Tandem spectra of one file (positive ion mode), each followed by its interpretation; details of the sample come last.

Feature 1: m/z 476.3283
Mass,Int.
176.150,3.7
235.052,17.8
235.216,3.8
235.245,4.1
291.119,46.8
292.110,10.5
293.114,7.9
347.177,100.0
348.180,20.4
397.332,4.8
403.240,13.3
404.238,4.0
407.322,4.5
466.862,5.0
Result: [M+NH4]+ of C28H43O3P; best candidate, uncertain: bis(2,4-ditert-butylphenyl) hydrogen phosphite, CC(C)(C)c1ccc(OP(O)Oc2ccc(C(C)(C)C)cc2C(C)(C)C)c(C(C)(C)C)c1. Likely class: Benzene and substituted derivatives. It comes off at 567 s.
Ranked candidates for C28H43O3P [M+NH4]+: bis(2,4-ditert-butylphenyl) hydrogen phosphite, CC(C)(C)c1ccc(OP(O)Oc2ccc(C(C)(C)C)cc2C(C)(C)C)c(C(C)(C)C)c1, p=0.54 | not listed, p=0.46
Annotated peaks: 235.052 C12H12O3P+ | 292.110 C15H19NO3P+ | 347.177 C20H28O3P+ | 403.240 C24H36O3P+ (C4H11N lost)

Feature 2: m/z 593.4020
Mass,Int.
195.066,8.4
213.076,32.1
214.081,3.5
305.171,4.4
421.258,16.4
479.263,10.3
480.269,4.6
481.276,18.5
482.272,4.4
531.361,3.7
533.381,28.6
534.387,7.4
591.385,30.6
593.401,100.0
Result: [M+Na]+ of C32H58O8; best candidate, uncertain: tris(2-ethylhexyl) 2-acetyloxypropane-1,2,3-tricarboxylate, CCCCC(CC)COC(=O)CC(CC(=O)OCC(CC)CCCC)(OC(C)=O)C(=O)OCC(CC)CCCC. Likely class: Carboxylic acids and derivatives. It comes off at 578 s.
Ranked candidates for C32H58O8 [M+Na]+: tris(2-ethylhexyl) 2-acetyloxypropane-1,2,3-tricarboxylate, CCCCC(CC)COC(=O)CC(CC(=O)OCC(CC)CCCC)(OC(C)=O)C(=O)OCC(CC)CCCC, p=0.56 | CC(=O)OC(CC(=O)OCCCCCC(C)C)(CC(=O)OCCCCCC(C)C)C(=O)OCCCCCC(C)C, p=0.06 | not listed, p=0.38
Annotated peaks: 195.066 C10H11O4+ | 213.076 C10H13O5+ | 305.171 C16H26NaO4+ | 479.263 C24H40NaO8+ | 481.276 C24H42NaO8+ | 533.381 C30H54NaO6+ (C2H4O2 lost) | 593.401 C32H58NaO8+ (precursor)

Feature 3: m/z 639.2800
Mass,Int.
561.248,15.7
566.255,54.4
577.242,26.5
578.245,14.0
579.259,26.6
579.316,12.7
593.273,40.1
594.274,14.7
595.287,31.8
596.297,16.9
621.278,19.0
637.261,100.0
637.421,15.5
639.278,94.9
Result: Tentative composition C36H39N4O7+. A better scan would help confirm this. It comes off at 454 s.

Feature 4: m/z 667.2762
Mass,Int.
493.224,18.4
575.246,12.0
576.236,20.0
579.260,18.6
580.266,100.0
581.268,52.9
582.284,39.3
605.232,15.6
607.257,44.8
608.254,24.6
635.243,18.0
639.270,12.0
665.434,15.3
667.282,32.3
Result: The ion is C37H39N4O8+. A better scan would help confirm this. It comes off at 506 s.

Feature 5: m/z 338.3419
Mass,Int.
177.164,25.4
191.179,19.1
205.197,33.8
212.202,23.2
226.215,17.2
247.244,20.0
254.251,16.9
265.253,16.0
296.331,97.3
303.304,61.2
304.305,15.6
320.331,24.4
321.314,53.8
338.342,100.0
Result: Tentatively the lipid FA 22:1 amide (C22H43NO, [M+H]+). It comes off at 556 s.
Annotated peaks: 177.164 C13H21+ | 226.215 C14H28NO+ | 265.253 C18H33O+ (C4H11N lost) | 296.331 C20H42N+ (C2H2O lost) | 303.304 C22H39+ (H2O + NH3 lost) | 320.331 C22H42N+ (H2O lost) | 321.314 C22H41O+ (NH3 lost) | 338.342 C22H44NO+ (precursor)

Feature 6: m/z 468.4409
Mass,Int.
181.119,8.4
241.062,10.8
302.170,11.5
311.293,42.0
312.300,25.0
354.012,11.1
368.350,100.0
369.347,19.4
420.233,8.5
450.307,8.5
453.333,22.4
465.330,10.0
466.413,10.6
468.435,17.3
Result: The ion is C29H58NO3+. It comes off at 492 s.

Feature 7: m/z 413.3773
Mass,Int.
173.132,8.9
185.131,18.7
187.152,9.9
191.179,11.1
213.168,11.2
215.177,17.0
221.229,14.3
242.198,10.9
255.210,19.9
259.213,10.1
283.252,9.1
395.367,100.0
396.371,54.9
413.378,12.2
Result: The ion is C29H49O+. It comes off at 525 s.

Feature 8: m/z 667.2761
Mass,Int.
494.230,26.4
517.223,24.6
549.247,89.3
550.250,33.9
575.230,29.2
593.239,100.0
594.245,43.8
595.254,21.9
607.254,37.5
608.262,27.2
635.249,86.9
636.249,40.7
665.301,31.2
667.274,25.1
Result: Ion C37H39N4O8+, likely [M+H]+ of C37H38N4O8; structure open. Likely class: Tetrapyrroles and derivatives. It comes off at 518 s.
Annotated peaks: 575.230 C34H31N4O5+ (C3H8O3 lost) | 593.239 C34H33N4O6+ (C3H6O2 lost) | 595.254 C34H35N4O6+ (C3H4O2 lost) | 607.254 C35H35N4O6+ (C2H4O2 lost) | 635.249 C36H35N4O7+ (CH4O lost) | 667.274 C37H39N4O8+ (precursor)

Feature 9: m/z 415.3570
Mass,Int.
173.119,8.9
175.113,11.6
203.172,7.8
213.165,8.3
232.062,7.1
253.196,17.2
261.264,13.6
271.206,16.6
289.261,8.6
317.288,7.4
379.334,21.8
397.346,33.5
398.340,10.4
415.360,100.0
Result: Precursor loses H2O to 397.346. Tentative formulas, best first: C28H47O2+ (23% of fragment height). Assuming C28H47O2+: assigned ions: 397.346 C28H45O+, 379.334 C28H43+, 271.206 C19H27O+. It comes off at 554 s.

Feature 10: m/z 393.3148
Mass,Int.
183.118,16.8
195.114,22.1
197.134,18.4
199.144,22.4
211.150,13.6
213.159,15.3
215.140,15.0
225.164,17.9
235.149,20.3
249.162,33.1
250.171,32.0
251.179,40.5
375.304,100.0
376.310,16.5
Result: Tentative composition C28H41O+. It comes off at 531 s.
Ranked candidates: Citreoanthrasteroide B, Cc1c2c(cc3c1CC(O)CC3)C1CCC(C(C)C=CC(C)C(C)C)C1(C)C=C2 as [M+H]+, p=0.19 | ergosta-7,9(11),22-trien-3beta,5beta,6beta-triol, CC(C)C(C)C=CC(C)C1CCC2C3=CC(O)C4(O)CC(O)CCC4(C)C3=CCC21C as [M+H-2H2O]+, p=0.06 | not listed, p=0.75
Annotated peaks: 183.118 C14H15+ | 225.164 C17H21+ | 250.171 C19H22+• | 251.179 C19H23+ | 375.304 C28H39+ (H2O lost)

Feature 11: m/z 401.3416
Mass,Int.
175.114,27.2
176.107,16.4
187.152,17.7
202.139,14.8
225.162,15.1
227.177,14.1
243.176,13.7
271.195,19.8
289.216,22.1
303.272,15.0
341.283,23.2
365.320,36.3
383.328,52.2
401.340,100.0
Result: Ion C27H45O2+, likely [M+H]+ of C27H44O2; structure open. It comes off at 539 s.

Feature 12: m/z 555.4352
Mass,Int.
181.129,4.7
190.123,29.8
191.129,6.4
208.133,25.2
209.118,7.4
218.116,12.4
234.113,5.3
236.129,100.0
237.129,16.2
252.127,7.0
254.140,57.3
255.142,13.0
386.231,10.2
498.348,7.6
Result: Tentative composition C31H59N2O6+. This ion alone may not settle the call. It comes off at 557 s.
Annotated peaks: 208.133 C12H18NO2+ | 234.113 C13H16NO3+ | 236.129 C13H18NO3+ | 254.140 C16H18N2O+•

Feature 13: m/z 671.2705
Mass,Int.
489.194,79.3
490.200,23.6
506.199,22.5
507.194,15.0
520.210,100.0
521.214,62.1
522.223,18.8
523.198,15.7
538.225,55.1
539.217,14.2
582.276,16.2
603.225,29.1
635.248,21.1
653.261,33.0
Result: Tentative composition C36H39N4O9+. It comes off at 474 s.
Annotated peaks: 507.194 C34H25N3O2+• | 520.210 C33H30NO5+ | 521.214 C28H31N3O7+• | 522.223 C28H32N3O7+ | 539.217 C32H31N2O6+ | 603.225 C35H31N4O6+ (CH8O3 lost) | 635.248 C36H35N4O7+ (2 H2O lost) | 653.261 C36H37N4O8+ (H2O lost)

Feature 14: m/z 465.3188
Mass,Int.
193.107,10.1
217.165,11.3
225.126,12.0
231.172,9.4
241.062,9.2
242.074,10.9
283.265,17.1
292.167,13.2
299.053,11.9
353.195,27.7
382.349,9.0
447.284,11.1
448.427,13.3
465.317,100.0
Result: Tentative composition C25H46NaO6+. A better scan would help confirm this. It comes off at 544 s.

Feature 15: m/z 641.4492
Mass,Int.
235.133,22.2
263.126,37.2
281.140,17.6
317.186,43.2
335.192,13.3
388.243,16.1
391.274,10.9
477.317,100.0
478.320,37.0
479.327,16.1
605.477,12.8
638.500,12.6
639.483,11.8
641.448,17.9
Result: Tentative composition C36H62N2NaO6+. This ion alone may not settle the call. It comes off at 565 s.
Annotated peaks: 235.133 C14H19O3+ | 263.126 C13H20NaO4+ | 317.186 C18H25N2O3+ | 335.192 C16H28N2NaO4+ | 477.317 C26H46NaO6+ | 641.448 C36H62N2NaO6+ (precursor)

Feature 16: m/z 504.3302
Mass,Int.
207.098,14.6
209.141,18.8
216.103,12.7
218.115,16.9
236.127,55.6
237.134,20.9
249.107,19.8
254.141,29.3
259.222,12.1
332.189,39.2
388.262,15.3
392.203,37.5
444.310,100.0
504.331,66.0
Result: Ion C27H47NNaO6+, likely [M+Na]+ of C27H47NO6; structure open. A better scan would help confirm this. It comes off at 502 s.
Annotated peaks: 207.098 C10H16NaO3+ | 209.141 C12H19NO2+• | 216.103 C13H14NO2+ | 218.115 C11H17NNaO2+ | 236.127 C13H18NO3+ | 392.203 C19H31NNaO6+ | 504.331 C27H47NNaO6+ (precursor)

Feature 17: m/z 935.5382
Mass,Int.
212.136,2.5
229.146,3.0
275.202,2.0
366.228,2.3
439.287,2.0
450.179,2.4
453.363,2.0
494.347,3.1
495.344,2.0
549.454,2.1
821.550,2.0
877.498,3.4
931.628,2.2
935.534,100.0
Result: Tentative composition C48H80NaO16+. This ion alone may not settle the call. It comes off at 520 s.
Annotated peaks: 275.202 C18H27O2+ | 935.534 C48H80NaO16+ (precursor)

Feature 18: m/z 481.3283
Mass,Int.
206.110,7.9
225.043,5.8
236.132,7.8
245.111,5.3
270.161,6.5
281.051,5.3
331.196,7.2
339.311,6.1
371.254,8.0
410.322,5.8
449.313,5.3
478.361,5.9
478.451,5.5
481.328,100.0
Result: Tentative composition C29H46NaO4+. This ion alone may not settle the call. It comes off at 507 s.

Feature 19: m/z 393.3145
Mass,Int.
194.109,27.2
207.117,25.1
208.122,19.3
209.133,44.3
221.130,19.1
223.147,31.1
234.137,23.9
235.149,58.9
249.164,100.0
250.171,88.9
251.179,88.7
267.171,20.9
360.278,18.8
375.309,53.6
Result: Tentative composition C28H41O+. It comes off at 482 s.
Annotated peaks: 194.109 C15H14+• | 207.117 C16H15+ | 209.133 C16H17+ | 249.164 C19H21+ | 250.171 C19H22+• | 251.179 C19H23+

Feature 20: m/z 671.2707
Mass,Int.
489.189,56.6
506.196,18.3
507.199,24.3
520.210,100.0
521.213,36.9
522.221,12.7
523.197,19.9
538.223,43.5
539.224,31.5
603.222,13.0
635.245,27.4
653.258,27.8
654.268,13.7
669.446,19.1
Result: Tentative composition C36H39N4O9+. It comes off at 474 s.
Annotated peaks: 506.196 C32H28NO5+ | 520.210 C33H30NO5+ | 522.221 C28H32N3O7+ | 538.223 C33H32NO6+ | 603.222 C35H31N4O6+ (CH8O3 lost) | 653.258 C36H37N4O8+ (H2O lost) | 654.268 C36H38N4O8+•

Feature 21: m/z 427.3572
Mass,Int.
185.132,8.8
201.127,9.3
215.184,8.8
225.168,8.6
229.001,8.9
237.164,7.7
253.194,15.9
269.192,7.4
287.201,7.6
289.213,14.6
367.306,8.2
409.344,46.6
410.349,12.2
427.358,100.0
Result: Tentative composition C29H47O2+. It comes off at 561 s.

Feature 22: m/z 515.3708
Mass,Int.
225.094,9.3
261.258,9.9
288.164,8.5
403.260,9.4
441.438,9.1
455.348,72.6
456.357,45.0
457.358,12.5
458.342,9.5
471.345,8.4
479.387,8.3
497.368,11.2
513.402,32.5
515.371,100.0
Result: Tentative composition C30H52NaO5+. A better scan would help confirm this. It comes off at 573 s.

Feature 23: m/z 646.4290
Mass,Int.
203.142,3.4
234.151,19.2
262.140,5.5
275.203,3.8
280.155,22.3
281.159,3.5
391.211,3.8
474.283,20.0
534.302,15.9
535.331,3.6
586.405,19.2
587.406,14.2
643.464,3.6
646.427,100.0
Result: Ion C35H61NNaO8+, likely [M+Na]+ of C35H61NO8; structure open. A better scan would help confirm this. It comes off at 550 s.
Annotated peaks: 262.140 C13H21NNaO3+ | 280.155 C15H22NO4+ | 391.211 C22H31O6+ | 474.283 C25H41NNaO6+ | 534.302 C27H45NNaO8+ | 586.405 C33H57NNaO6+ (C2H4O2 lost) | 646.427 C35H61NNaO8+ (precursor)

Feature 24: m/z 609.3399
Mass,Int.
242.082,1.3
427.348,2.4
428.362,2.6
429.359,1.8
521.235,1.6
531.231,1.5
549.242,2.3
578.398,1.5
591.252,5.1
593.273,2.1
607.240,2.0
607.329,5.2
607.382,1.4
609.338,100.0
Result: Tentative composition C34H50NaO8+. This ion alone may not settle the call. It comes off at 450 s.

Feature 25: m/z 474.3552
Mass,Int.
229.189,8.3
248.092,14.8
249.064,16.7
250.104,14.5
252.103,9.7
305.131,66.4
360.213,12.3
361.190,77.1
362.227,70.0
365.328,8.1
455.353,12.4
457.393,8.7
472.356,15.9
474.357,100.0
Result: Tentative composition C29H48NO4+. A better scan would help confirm this. Some main peaks are unassigned, so the spectrum may be mixed. It comes off at 561 s.

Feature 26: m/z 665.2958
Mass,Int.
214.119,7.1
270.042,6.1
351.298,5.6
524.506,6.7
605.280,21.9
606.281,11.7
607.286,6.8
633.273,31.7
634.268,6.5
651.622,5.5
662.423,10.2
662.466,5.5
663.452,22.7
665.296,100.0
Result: Tentative composition C38H41N4O7+. It comes off at 537 s.

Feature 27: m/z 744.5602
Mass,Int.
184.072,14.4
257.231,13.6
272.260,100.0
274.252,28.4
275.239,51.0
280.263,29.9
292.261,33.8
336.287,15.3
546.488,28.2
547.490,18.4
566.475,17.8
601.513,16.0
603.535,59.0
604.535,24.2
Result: Tentative composition C41H78NO10+. A better scan would help confirm this. It comes off at 521 s.

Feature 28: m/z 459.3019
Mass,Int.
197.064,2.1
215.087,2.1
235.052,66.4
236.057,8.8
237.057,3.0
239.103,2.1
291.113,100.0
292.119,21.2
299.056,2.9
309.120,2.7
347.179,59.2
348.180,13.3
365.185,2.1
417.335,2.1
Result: Tentative composition C28H44O3P+. A better scan would help confirm this. It comes off at 566 s.
Annotated peaks: 235.052 C12H12O3P+ | 291.113 C16H20O3P+

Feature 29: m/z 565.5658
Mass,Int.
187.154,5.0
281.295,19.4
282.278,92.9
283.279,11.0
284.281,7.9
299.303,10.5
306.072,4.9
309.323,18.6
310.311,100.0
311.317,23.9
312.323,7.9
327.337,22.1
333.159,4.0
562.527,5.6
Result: Likely N-[2-(hexadecanoylamino)ethyl]octadecanamide, CCCCCCCCCCCCCCCCCC(=O)NCCNC(=O)CCCCCCCCCCCCCCC or a close isomer (C36H72N2O2, [M+H]+). It comes off at 571 s.
Ranked candidates for C36H72N2O2 [M+H]+: N-[2-(hexadecanoylamino)ethyl]octadecanamide, CCCCCCCCCCCCCCCCCC(=O)NCCNC(=O)CCCCCCCCCCCCCCC, p=0.71 | not listed, p=0.29
Annotated peaks: 281.295 C18H37N2+ | 282.278 C18H36NO+ | 310.311 C20H40NO+ | 327.337 C20H43N2O+

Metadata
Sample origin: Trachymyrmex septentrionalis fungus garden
Instrument: maXis
Run details: extract: dichloromethane/methanol; material: fungus garden; method: C18 reversed phase, ESI, maXis Q-TOF
Data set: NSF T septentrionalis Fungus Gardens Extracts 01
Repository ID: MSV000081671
